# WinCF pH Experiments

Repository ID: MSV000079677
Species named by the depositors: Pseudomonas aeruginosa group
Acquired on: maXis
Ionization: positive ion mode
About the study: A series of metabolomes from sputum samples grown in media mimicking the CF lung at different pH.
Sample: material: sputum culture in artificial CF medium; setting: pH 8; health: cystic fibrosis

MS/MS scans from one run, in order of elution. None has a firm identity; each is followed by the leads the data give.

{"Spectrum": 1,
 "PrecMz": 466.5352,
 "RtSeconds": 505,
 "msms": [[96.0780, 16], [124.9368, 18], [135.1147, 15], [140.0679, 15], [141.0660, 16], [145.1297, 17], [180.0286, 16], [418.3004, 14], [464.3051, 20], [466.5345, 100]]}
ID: Tentative composition C32H68N+. This scan alone may not settle the call. Some main peaks are unassigned, so the spectrum may be mixed.

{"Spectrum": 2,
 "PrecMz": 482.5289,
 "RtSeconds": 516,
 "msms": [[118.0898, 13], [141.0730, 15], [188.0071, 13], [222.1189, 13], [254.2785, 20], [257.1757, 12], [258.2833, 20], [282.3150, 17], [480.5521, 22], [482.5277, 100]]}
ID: Composition C32H68NO+; not identified further. This scan alone may not settle the call.

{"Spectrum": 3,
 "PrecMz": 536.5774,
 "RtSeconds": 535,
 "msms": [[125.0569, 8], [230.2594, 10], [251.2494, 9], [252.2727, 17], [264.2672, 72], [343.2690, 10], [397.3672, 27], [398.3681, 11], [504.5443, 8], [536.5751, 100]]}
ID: Tentative composition C36H74NO+.
